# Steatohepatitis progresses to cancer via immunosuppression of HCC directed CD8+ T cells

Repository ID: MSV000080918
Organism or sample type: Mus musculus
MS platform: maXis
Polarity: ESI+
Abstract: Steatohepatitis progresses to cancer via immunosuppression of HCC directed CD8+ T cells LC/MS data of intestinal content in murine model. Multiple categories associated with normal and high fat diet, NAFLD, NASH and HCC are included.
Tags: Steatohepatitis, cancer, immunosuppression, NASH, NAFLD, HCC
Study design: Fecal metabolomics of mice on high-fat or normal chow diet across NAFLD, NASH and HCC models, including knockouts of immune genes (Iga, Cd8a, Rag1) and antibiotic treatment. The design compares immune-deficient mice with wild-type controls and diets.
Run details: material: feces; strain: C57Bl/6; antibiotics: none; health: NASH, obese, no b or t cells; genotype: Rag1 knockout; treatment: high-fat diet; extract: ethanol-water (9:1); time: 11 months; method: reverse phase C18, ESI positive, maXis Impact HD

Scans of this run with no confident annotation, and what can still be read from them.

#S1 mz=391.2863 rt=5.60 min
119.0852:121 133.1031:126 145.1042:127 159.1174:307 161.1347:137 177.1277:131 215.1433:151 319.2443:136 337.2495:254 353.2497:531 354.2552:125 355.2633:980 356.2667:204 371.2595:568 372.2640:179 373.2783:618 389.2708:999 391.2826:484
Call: The ion is C24H39O4+.

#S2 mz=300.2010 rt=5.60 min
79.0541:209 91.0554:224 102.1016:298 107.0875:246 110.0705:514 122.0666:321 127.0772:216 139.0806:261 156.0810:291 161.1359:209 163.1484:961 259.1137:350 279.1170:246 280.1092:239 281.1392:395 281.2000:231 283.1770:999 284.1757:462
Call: Tentative composition C16H30NO2S+. This scan alone may not settle the call.

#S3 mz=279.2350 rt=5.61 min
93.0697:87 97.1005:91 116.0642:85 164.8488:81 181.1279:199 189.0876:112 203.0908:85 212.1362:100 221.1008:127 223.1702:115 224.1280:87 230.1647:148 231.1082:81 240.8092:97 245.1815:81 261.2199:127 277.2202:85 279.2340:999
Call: Tentative composition C18H31O2+. This scan alone may not settle the call.

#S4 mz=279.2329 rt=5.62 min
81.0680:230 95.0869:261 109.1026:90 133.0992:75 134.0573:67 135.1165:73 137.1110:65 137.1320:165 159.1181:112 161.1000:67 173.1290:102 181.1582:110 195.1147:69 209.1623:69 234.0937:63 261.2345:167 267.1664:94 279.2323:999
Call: Tentative composition C18H31O2+.

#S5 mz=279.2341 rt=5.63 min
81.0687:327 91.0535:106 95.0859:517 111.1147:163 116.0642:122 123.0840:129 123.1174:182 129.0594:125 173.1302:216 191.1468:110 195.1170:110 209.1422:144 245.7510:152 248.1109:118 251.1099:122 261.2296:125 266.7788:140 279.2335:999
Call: The ion is C18H31O2+. This scan alone may not settle the call.

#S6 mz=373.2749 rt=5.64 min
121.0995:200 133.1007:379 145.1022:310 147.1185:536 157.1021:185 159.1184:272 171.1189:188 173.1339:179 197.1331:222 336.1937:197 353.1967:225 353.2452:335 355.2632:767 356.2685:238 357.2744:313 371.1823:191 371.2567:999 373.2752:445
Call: Tentative composition C24H37O3+.

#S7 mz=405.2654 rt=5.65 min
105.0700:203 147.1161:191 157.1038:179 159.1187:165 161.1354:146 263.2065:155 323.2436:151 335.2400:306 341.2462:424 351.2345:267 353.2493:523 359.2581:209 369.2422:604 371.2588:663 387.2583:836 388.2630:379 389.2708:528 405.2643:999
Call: The ion is C24H37O5+.

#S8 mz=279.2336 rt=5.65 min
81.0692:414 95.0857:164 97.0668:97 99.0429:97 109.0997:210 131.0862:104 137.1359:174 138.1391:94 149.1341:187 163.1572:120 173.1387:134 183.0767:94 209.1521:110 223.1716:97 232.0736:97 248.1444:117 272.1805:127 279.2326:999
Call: Tentative composition C18H31O2+.

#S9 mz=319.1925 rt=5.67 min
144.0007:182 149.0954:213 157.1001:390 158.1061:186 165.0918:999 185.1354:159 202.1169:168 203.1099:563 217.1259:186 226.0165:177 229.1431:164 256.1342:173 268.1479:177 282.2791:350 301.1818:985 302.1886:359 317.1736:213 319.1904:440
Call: The ion is C19H27O4+. This scan alone may not settle the call.

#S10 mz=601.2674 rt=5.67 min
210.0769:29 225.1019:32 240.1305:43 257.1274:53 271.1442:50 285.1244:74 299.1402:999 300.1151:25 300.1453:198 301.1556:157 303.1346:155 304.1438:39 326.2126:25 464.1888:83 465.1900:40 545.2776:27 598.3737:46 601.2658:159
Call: Ion C33H37N4O7+, likely [M+H]+ of C33H36N4O7; structure open. Class: Tetrapyrroles and derivatives. Estimated probability 0.90.
Annotated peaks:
- 601.2658: C33H37N4O7+ precursor
- 464.1888: C30H26NO4+ (loss of C3H11N3O3)
- 271.1442: C16H19N2O2+
- 257.1274: C15H17N2O2+

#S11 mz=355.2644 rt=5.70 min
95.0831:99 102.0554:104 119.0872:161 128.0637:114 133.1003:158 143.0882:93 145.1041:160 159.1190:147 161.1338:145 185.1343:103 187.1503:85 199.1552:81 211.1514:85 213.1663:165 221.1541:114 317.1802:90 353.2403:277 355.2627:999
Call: Tentative composition C24H35O2+. May be an in-source fragment.

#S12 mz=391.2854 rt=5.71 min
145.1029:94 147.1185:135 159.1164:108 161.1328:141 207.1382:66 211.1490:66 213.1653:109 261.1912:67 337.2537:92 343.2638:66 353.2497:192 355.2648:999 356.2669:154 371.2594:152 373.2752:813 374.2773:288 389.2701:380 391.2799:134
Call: Tentatively cholic acid, CC(CCC(=O)O)C1CCC2C3C(O)CC4CC(O)CCC4(C)C3CC(O)C12C or a related isomer (C24H40O5, [M+H-H2O]+). Estimated probability 0.58.
Structure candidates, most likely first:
- 3beta-Hydroxy-11-oxo-5beta-cholan-24-oic Acid, CC(CCC(=O)O)C1CCC2C3CCC4CC(O)CCC4(C)C3C(=O)CC12C as [M+H]+, p=6%
- cholic acid, CC(CCC(=O)O)C1CCC2C3C(O)CC4CC(O)CCC4(C)C3CC(O)C12C as [M+H-H2O]+, p=4%
- 3a,7k-chenodeoxy-cholic-acid, CC(CCC(=O)O)C1CCC2C3C(=O)CC4CC(O)CCC4(C)C3CCC12C as [M+H]+, p=4%
- other, p=86%
Annotated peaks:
- 391.2799: C24H39O4+ precursor
- 373.2752: C24H37O3+ (loss of H2O)
- 355.2648: C24H35O2+ (loss of 2 H2O)
- 343.2638: C23H35O2+ (loss of CH4O2)
- 337.2537: C24H33O+ (loss of 3 H2O)
- 213.1653: C16H21+ (loss of C8H18O4)
- 211.1490: C16H19+ (loss of C8H20O4)
- 207.1382: C13H19O2+ (loss of C11H20O2)
- 161.1328: C12H17+
- 159.1164: C12H15+
- 147.1185: C11H15+

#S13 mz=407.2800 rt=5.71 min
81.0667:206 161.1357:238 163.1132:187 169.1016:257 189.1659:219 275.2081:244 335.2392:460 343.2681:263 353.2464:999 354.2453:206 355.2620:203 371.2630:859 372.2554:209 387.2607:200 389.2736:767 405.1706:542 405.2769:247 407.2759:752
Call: The ion is C24H39O5+.

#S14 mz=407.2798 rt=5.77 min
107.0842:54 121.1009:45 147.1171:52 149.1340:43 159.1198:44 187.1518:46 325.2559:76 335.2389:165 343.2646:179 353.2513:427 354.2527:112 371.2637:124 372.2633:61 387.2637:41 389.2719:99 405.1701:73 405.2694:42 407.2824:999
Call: The ion is C24H39O5+.

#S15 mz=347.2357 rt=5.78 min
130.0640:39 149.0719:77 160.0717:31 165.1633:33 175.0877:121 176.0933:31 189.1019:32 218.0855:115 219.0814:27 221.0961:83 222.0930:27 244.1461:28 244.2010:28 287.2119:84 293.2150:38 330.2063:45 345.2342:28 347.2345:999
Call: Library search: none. Ranked ion formulas (unconfirmed): C17H35N2O3S+ (score 0.73, explains 80%). Top candidate: [M+H]+ of C17H34N2O3S. If C17H35N2O3S+: fragment formulas: 330.2063 C17H32NO3S+, 293.2150 C15H33O3S+, 287.2119 C15H31N2OS+, 221.0961 C8H17N2O3S+, 219.0814 C8H15N2O3S+, 218.0855 C9H16NO3S+, 165.1633 C12H21+, 149.0719 C8H9N2O+, 130.0640 C9H8N+. Mass differences fit C2H4O2 to 287.2119.

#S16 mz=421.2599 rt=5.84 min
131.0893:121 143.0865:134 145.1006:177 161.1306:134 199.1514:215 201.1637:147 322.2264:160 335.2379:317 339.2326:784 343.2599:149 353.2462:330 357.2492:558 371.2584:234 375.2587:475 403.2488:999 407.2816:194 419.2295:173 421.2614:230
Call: Tentative composition C24H37O6+.

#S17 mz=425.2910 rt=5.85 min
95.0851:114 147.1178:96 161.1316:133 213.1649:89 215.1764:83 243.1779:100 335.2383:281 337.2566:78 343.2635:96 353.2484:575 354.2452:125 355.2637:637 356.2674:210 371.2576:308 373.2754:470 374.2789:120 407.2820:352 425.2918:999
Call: Ion C24H41O6+, likely [M+H]+ of C24H40O6; structure open. This scan alone may not settle the call. Estimated probability 0.77.
Structure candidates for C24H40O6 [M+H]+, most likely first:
- CC(CC(O)C(=O)O)C1CC(O)C2C3C(O)CC4CC(O)CCC4(C)C3CCC12C, p=7%
- CC(CCC(=O)O)C1CCC2C3CCC4CC(O)(O)C(O)(O)CC4(C)C3CCC12C, p=4%
- 1b,3a,7b-Trihydroxy-5b-cholanoic acid, CC12CCC3C(C(O)CC4CC(O)CC(O)C43C)C1CCC2C(O)CCCC(=O)O, p=3%
- CC(CCC(=O)O)C1CCC2C3C(O)C(O)C4CC(O)C(O)CC4(C)C3CCC12C, p=3%
- other, p=83%
Annotated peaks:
- 425.2918: C24H41O6+ precursor
- 407.2820: C24H39O5+ (loss of H2O)
- 371.2576: C24H35O3+ (loss of 3 H2O)
- 353.2484: C24H33O2+ (loss of H8O4)
- 343.2635: C23H35O2+ (loss of CH6O4)
- 337.2566: C17H37O6+ (loss of C7H4)
- 335.2383: C24H31O+ (loss of H10O5)
- 213.1649: C16H21+
- 161.1316: C12H17+
- 147.1178: C11H15+
- 95.0851: C7H11+

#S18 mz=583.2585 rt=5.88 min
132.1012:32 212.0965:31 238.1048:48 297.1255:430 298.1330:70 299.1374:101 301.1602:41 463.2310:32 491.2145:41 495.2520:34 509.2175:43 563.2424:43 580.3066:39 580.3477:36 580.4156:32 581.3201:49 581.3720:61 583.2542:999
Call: Ion C33H35N4O6+, likely [M+H]+ of C33H34N4O6; structure open. This scan alone may not settle the call. Estimated probability 0.72.
Structure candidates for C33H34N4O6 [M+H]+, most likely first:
- C=CC1=C(C)C(=O)NC1=Cc1[nH]c(Cc2[nH]c3c(c2CCC(=O)O)C(C)C2=C(C=C)C(=O)NC2=C3)c(CCC(=O)O)c1C, p=11%
- other, p=89%
Annotated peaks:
- 583.2542: C33H35N4O6+ precursor
- 509.2175: C30H29N4O4+ (loss of C3H6O2)
- 491.2145: C28H31N2O6+ (loss of C5H4N2)
- 301.1602: C22H21O+
- 298.1330: C20H16N3+
- 132.1012: C6H14NO2+

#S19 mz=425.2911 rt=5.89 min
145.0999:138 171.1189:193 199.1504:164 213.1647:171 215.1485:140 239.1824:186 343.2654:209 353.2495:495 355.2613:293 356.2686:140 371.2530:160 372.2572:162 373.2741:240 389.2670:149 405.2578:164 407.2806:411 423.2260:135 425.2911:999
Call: Tentative composition C24H41O6+.

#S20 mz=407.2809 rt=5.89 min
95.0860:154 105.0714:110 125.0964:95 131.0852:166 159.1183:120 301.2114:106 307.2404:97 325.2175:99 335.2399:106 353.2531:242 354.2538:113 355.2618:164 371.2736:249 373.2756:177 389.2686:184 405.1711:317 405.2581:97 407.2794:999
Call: Tentative composition C24H39O5+.

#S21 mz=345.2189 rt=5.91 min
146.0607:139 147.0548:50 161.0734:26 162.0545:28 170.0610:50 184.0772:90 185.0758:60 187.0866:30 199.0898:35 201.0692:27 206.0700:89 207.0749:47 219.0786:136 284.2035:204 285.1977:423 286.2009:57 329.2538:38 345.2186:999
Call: Ion C20H29N2O3+, likely [M+H]+ of C20H28N2O3; structure open. Estimated probability 0.83.
Annotated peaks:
- 345.2186: C20H29N2O3+ precursor
- 285.1977: C18H25N2O+ (loss of C2H4O2)
- 284.2035: C19H26NO+ (loss of CH3NO2)
- 219.0786: C11H11N2O3+ (loss of C9H18)
- 207.0749: C10H11N2O3+ (loss of C10H18)
- 187.0866: C11H11N2O+ (loss of C9H18O2)
- 184.0772: C12H10NO+ (loss of C8H19NO2)
- 170.0610: C11H8NO+ (loss of C9H21NO2)
- 162.0545: C9H8NO2+ (loss of C11H21NO)
- 147.0548: C8H7N2O+ (loss of C12H22O2)
- 146.0607: C9H8NO+ (loss of C11H21NO2)

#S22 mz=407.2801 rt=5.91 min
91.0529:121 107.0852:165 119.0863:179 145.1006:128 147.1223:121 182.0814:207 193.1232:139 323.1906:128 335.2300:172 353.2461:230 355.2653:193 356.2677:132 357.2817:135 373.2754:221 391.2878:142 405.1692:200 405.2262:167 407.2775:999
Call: Tentative composition C24H39O5+.

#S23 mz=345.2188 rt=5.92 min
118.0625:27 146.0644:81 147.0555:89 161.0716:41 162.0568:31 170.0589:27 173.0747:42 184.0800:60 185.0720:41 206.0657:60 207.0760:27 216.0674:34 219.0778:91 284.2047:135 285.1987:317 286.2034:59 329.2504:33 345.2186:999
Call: Ion C20H29N2O3+, likely [M+H]+ of C20H28N2O3; structure open. Estimated probability 0.82.
Annotated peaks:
- 345.2186: C20H29N2O3+ precursor
- 285.1987: C18H25N2O+ (loss of C2H4O2)
- 219.0778: C11H11N2O3+ (loss of C9H18)
- 216.0674: C12H10NO3+ (loss of C8H19N)
- 207.0760: C10H11N2O3+ (loss of C10H18)
- 185.0720: C11H9N2O+ (loss of C9H20O2)
- 170.0589: C11H8NO+ (loss of C9H21NO2)
- 161.0716: C9H9N2O+ (loss of C11H20O2)
- 147.0555: C8H7N2O+ (loss of C12H22O2)

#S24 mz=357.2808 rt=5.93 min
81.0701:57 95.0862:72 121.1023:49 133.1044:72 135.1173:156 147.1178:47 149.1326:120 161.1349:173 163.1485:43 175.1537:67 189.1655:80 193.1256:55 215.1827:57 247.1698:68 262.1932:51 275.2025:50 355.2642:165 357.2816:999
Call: Tentative composition C24H37O2+.

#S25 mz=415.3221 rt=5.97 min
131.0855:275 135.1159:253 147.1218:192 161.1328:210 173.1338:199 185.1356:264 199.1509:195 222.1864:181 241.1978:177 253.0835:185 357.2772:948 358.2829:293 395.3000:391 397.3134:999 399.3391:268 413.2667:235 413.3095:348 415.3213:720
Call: Tentative composition C27H43O3+.
